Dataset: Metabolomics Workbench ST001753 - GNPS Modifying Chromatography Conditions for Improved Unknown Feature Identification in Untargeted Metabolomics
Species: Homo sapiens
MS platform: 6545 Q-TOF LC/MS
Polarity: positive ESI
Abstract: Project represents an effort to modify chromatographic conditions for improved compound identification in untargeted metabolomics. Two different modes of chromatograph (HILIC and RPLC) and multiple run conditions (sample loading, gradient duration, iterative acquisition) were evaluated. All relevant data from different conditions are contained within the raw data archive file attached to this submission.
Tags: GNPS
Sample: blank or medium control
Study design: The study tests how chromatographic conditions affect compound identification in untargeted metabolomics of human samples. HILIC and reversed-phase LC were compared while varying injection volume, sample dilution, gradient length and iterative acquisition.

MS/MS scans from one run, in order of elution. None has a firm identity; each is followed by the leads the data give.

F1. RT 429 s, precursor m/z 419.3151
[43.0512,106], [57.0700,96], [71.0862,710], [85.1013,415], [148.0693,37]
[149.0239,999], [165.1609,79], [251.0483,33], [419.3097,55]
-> Formula candidates: C26H43O4+ (71% of fragment height). Top candidate: [M+H]+ of C26H42O4. If C26H43O4+: assigned ions: 149.0239 C8H5O3+, 85.1013 C6H13+, 71.0862 C5H11+, 57.0700 C4H9+. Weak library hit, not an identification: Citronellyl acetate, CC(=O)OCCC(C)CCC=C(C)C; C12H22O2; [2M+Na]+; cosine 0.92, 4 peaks.

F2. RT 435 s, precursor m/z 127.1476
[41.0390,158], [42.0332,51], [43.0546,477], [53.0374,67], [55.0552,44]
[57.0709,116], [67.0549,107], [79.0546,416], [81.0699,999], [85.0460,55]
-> The ion is C9H19+. Much of the strong signal is not assigned to this ion.

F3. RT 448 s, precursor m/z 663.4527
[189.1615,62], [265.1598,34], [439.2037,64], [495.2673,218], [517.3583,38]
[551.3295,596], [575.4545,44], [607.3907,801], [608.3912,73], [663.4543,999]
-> Likely Tris(2,4-di-tert-butylphenyl)phosphate, CC(C)(C)c1ccc(OP(=O)(Oc2ccc(C(C)(C)C)cc2C(C)(C)C)Oc2ccc(C(C)(C)C)cc2C(C)(C)C)c(C(C)(C)C)c1 (C42H63O4P, [M+H]+). Class: Organic phosphoric acids and derivatives. Estimated probability 0.75.
Peaks:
  265.1598: C19H21O+
  439.2037: C26H32O4P+
  495.2673: C30H40O4P+
  551.3295: C34H48O4P+
  607.3907: C38H56O4P+ (loss of C4H8)
  663.4543: C42H64O4P+ (precursor)
Possible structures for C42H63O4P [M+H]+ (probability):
  Tris(2,4-di-tert-butylphenyl)phosphate, CC(C)(C)c1ccc(OP(=O)(Oc2ccc(C(C)(C)C)cc2C(C)(C)C)Oc2ccc(C(C)(C)C)cc2C(C)(C)C)c(C(C)(C)C)c1 0.75
  not listed 0.25

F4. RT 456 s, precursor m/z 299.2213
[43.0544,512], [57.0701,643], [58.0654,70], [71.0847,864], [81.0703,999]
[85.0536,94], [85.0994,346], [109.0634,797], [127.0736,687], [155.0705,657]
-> Best ion formula, uncertain: C17H31O4+. This spectrum alone may not be enough to confirm it. Estimated probability 0.58.
Peaks:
  43.0544: C3H7+
  57.0701: C4H9+
  71.0847: C5H11+
  81.0703: C6H9+
  155.0705: C8H11O3+

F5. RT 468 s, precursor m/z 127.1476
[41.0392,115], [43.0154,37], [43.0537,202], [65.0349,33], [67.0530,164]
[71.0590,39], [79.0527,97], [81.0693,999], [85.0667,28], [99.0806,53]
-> Best ion formula, uncertain: C9H19+. This spectrum alone may not be enough to confirm it. Much of the strong signal is not assigned to this ion.

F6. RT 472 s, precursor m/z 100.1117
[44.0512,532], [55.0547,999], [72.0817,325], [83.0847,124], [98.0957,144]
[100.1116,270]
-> C6H14N+; most likely C6H13N as [M+H]+. No structure assigned. Estimated probability 0.89.
Peaks:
  55.0547: C4H7+ (loss of C2H7N)
  72.0817: C4H10N+ (loss of C2H4)
  83.0847: C6H11+ (loss of NH3)
  100.1116: C6H14N+ (precursor)

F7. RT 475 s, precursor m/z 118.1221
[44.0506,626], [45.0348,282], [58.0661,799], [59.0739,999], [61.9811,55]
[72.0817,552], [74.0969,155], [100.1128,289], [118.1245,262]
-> Likely N,N-Diethylethanolamine, CCN(CC)CCO (C6H15NO, [M+H]+). Class: Organonitrogen compounds. Estimated probability 0.80.
Peaks:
  44.0506: C2H6N+ (loss of C4H10O)
  58.0661: C3H8N+ (loss of C3H8O)
  72.0817: C4H10N+ (loss of C2H6O)
  74.0969: C4H12N+ (loss of C2H4O)
  100.1128: C6H14N+ (loss of H2O)
Possible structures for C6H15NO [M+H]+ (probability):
  N,N-Diethylethanolamine, CCN(CC)CCO 0.80
  not listed 0.20

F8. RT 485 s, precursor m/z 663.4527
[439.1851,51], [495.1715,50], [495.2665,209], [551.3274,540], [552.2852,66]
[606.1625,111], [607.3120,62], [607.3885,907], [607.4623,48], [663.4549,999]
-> Likely Tris(2,4-di-tert-butylphenyl)phosphate, CC(C)(C)c1ccc(OP(=O)(Oc2ccc(C(C)(C)C)cc2C(C)(C)C)Oc2ccc(C(C)(C)C)cc2C(C)(C)C)c(C(C)(C)C)c1 (C42H63O4P, [M+H]+). Class: Organic phosphoric acids and derivatives. Estimated probability 0.75.
Peaks:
  495.2665: C30H40O4P+
  551.3274: C34H48O4P+
  607.3885: C38H56O4P+ (loss of C4H8)
  663.4549: C42H64O4P+ (precursor)
Possible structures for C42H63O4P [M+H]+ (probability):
  Tris(2,4-di-tert-butylphenyl)phosphate, CC(C)(C)c1ccc(OP(=O)(Oc2ccc(C(C)(C)C)cc2C(C)(C)C)Oc2ccc(C(C)(C)C)cc2C(C)(C)C)c(C(C)(C)C)c1 0.75
  not listed 0.25

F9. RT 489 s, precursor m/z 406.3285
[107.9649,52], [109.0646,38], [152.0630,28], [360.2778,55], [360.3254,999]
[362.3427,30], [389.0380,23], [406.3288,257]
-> Losses from the precursor: CH2O2 to 360.3254. Formula candidates: C25H44NO3+ (68% of fragment height). Top candidate: [M+H]+ of C25H43NO3. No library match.

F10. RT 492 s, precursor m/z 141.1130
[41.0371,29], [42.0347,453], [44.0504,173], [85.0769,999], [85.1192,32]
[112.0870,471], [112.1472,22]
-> Likely Methenamine, C1N2CN3CN1CN(C2)C3 (C6H12N4, [M+H]+). Class: Diazinanes. Estimated probability 0.90.
Peaks:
  42.0347: C2H4N+ (loss of C4H9N3)
  44.0504: C2H6N+ (loss of C4H7N3)
  85.0769: C4H9N2+ (loss of C2H4N2)
  112.0870: C5H10N3+ (loss of CH3N)
Possible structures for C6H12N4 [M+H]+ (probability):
  Methenamine, C1N2CN3CN1CN(C2)C3 0.90
  not listed 0.10

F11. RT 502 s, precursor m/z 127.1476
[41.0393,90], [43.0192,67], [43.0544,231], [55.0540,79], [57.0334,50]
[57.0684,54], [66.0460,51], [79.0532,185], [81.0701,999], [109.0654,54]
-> The ion is C9H19+. Much of the strong signal is not assigned to this ion.

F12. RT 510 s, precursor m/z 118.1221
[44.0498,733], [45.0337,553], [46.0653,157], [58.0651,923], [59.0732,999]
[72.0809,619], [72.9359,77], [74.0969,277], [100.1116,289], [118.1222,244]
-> Likely N,N-Diethylethanolamine, CCN(CC)CCO (C6H15NO, [M+H]+). Class: Organonitrogen compounds. Estimated probability 0.80.
Peaks:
  44.0498: C2H6N+ (loss of C4H10O)
  45.0337: C2H5O+ (loss of C4H11N)
  46.0653: C2H8N+ (loss of C4H8O)
  58.0651: C3H8N+ (loss of C3H8O)
  72.0809: C4H10N+ (loss of C2H6O)
  74.0969: C4H12N+ (loss of C2H4O)
  100.1116: C6H14N+ (loss of H2O)
  118.1222: C6H16NO+ (precursor)
Possible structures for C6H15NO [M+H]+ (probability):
  N,N-Diethylethanolamine, CCN(CC)CCO 0.80
  not listed 0.20

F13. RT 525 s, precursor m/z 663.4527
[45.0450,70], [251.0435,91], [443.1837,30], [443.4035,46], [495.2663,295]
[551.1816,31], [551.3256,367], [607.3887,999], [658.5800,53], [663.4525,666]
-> Likely Tris(2,4-di-tert-butylphenyl)phosphate, CC(C)(C)c1ccc(OP(=O)(Oc2ccc(C(C)(C)C)cc2C(C)(C)C)Oc2ccc(C(C)(C)C)cc2C(C)(C)C)c(C(C)(C)C)c1 (C42H63O4P, [M+H]+). Class: Organic phosphoric acids and derivatives. Estimated probability 0.75.
Peaks:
  495.2663: C30H40O4P+
  551.3256: C34H48O4P+
  607.3887: C38H56O4P+ (loss of C4H8)
  663.4525: C42H64O4P+ (precursor)
Possible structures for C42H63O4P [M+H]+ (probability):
  Tris(2,4-di-tert-butylphenyl)phosphate, CC(C)(C)c1ccc(OP(=O)(Oc2ccc(C(C)(C)C)cc2C(C)(C)C)Oc2ccc(C(C)(C)C)cc2C(C)(C)C)c(C(C)(C)C)c1 0.75
  not listed 0.25

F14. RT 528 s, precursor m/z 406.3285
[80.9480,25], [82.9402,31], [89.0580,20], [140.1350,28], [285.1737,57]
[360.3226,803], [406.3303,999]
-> Best ion formula, uncertain: C23H45NNaO3+. Another ion of the same compound would help confirm this. Estimated probability 0.85.
Peaks:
  360.3226: C22H43NNaO+ (loss of CH2O2)
  406.3303: C23H45NNaO3+ (precursor)

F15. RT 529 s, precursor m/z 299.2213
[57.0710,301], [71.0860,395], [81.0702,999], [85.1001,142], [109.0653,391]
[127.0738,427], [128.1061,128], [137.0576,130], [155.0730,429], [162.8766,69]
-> Small ions: 109.0653 C7H9O+, 85.1001 C6H13+, 81.0702 C6H9+, 71.0860 C5H11+, 57.0710 C4H9+. No formula scored well. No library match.

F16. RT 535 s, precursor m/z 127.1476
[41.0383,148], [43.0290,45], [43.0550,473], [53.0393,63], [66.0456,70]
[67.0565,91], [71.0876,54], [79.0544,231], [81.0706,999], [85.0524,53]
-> The ion is C9H19+. Much of the strong signal is not assigned to this ion.

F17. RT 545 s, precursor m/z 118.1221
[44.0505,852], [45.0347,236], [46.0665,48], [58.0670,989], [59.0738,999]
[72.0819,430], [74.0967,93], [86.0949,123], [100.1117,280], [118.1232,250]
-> Likely N,N-Diethylethanolamine, CCN(CC)CCO (C6H15NO, [M+H]+). Class: Organonitrogen compounds. Estimated probability 0.80.
Peaks:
  44.0505: C2H6N+ (loss of C4H10O)
  72.0819: C4H10N+ (loss of C2H6O)
  74.0967: C4H12N+ (loss of C2H4O)
  100.1117: C6H14N+ (loss of H2O)
  118.1232: C6H16NO+ (precursor)
Possible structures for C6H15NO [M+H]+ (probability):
  N,N-Diethylethanolamine, CCN(CC)CCO 0.80
  not listed 0.20

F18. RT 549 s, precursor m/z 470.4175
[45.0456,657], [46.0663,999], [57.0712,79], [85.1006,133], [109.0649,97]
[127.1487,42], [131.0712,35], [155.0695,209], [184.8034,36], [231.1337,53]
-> Small ions: 85.1006 C6H13+, 46.0663 C2H8N+. No formula scored well. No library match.

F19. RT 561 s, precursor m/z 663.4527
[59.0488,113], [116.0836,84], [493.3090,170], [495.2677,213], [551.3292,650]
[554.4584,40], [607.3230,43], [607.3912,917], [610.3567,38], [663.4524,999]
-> Likely Tris(2,4-di-tert-butylphenyl)phosphate, CC(C)(C)c1ccc(OP(=O)(Oc2ccc(C(C)(C)C)cc2C(C)(C)C)Oc2ccc(C(C)(C)C)cc2C(C)(C)C)c(C(C)(C)C)c1 (C42H63O4P, [M+H]+). Class: Organic phosphoric acids and derivatives. Estimated probability 0.75.
Peaks:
  59.0488: C3H7O+
  495.2677: C30H40O4P+
  551.3292: C34H48O4P+
  607.3912: C38H56O4P+ (loss of C4H8)
  663.4524: C42H64O4P+ (precursor)
Possible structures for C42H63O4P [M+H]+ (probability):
  Tris(2,4-di-tert-butylphenyl)phosphate, CC(C)(C)c1ccc(OP(=O)(Oc2ccc(C(C)(C)C)cc2C(C)(C)C)Oc2ccc(C(C)(C)C)cc2C(C)(C)C)c(C(C)(C)C)c1 0.75
  not listed 0.25

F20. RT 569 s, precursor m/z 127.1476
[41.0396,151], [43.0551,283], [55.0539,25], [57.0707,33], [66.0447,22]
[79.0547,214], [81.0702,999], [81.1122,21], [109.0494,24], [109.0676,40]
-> The ion is C9H19+. Much of the strong signal is not assigned to this ion.

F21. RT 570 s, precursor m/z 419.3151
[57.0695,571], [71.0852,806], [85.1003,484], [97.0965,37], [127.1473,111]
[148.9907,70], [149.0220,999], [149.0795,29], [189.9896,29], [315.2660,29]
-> Small ions: 127.1473 C9H19+, 85.1003 C6H13+, 71.0852 C5H11+, 57.0695 C4H9+. No formula scored well. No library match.

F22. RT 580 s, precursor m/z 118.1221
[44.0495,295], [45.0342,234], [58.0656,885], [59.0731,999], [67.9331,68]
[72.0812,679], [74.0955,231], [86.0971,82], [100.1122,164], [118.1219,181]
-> Likely N,N-Diethylethanolamine, CCN(CC)CCO (C6H15NO, [M+H]+). Class: Organonitrogen compounds. Estimated probability 0.80.
Peaks:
  44.0495: C2H6N+ (loss of C4H10O)
  45.0342: C2H5O+ (loss of C4H11N)
  58.0656: C3H8N+ (loss of C3H8O)
  72.0812: C4H10N+ (loss of C2H6O)
  74.0955: C4H12N+ (loss of C2H4O)
  86.0971: C5H12N+ (loss of CH4O)
  100.1122: C6H14N+ (loss of H2O)
  118.1219: C6H16NO+ (precursor)
Possible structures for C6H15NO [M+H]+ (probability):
  N,N-Diethylethanolamine, CCN(CC)CCO 0.80
  not listed 0.20

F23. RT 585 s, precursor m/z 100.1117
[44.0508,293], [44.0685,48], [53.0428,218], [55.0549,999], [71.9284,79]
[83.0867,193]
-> The ion is C6H14N+. A better scan would help confirm this. Estimated probability 0.95.
Peaks:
  55.0549: C4H7+ (loss of C2H7N)
  83.0867: C6H11+ (loss of NH3)

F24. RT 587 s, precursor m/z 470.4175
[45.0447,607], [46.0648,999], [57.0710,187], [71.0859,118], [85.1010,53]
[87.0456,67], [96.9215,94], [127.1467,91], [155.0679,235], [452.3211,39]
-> Small ions: 85.1010 C6H13+, 71.0859 C5H11+, 57.0710 C4H9+, 46.0648 C2H8N+. No formula scored well. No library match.

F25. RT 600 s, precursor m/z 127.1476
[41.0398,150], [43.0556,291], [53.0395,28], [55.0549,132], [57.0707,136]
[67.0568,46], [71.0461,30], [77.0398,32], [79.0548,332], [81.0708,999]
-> The ion is C9H19+. Much of the strong signal is not assigned to this ion.

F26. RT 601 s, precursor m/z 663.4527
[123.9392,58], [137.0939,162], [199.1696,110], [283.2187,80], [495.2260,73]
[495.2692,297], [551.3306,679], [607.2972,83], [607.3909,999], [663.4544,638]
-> Likely Tris(2,4-di-tert-butylphenyl)phosphate, CC(C)(C)c1ccc(OP(=O)(Oc2ccc(C(C)(C)C)cc2C(C)(C)C)Oc2ccc(C(C)(C)C)cc2C(C)(C)C)c(C(C)(C)C)c1 (C42H63O4P, [M+H]+). Class: Organic phosphoric acids and derivatives. Estimated probability 0.90.
Peaks:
  495.2692: C30H40O4P+
  551.3306: C34H48O4P+
  607.3909: C38H56O4P+ (loss of C4H8)
  663.4544: C42H64O4P+ (precursor)
Possible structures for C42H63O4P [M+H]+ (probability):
  Tris(2,4-di-tert-butylphenyl)phosphate, CC(C)(C)c1ccc(OP(=O)(Oc2ccc(C(C)(C)C)cc2C(C)(C)C)Oc2ccc(C(C)(C)C)cc2C(C)(C)C)c(C(C)(C)C)c1 0.90
  not listed 0.10

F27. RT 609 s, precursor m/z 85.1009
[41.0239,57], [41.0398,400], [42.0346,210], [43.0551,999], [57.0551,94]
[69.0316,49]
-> Best ion formula, uncertain: C6H13+. This spectrum alone may not be enough to confirm it. Estimated probability 0.70.
Peaks:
  43.0551: C3H7+ (loss of C3H6)

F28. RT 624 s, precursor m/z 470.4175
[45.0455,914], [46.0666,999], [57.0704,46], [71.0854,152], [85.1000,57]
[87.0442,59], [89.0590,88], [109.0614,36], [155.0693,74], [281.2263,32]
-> Small ions: 89.0590 C4H9O2+, 87.0442 C4H7O2+, 71.0854 C5H11+. No formula scored well. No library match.

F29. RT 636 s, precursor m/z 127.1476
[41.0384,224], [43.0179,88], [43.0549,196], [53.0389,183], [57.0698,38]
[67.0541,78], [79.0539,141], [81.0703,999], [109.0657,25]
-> The ion is C9H19+. Much of the strong signal is not assigned to this ion.

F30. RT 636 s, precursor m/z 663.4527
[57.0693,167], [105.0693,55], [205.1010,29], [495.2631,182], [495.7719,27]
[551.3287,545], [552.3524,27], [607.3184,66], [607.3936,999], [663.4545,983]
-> Likely Tris(2,4-di-tert-butylphenyl)phosphate, CC(C)(C)c1ccc(OP(=O)(Oc2ccc(C(C)(C)C)cc2C(C)(C)C)Oc2ccc(C(C)(C)C)cc2C(C)(C)C)c(C(C)(C)C)c1 (C42H63O4P, [M+H]+). Class: Organic phosphoric acids and derivatives. Estimated probability 0.76.
Peaks:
  57.0693: C4H9+
  105.0693: C8H9+
  495.2631: C30H40O4P+
  551.3287: C34H48O4P+
  607.3936: C38H56O4P+ (loss of C4H8)
  663.4545: C42H64O4P+ (precursor)
Possible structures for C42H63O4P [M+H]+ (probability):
  Tris(2,4-di-tert-butylphenyl)phosphate, CC(C)(C)c1ccc(OP(=O)(Oc2ccc(C(C)(C)C)cc2C(C)(C)C)Oc2ccc(C(C)(C)C)cc2C(C)(C)C)c(C(C)(C)C)c1 0.76
  not listed 0.24
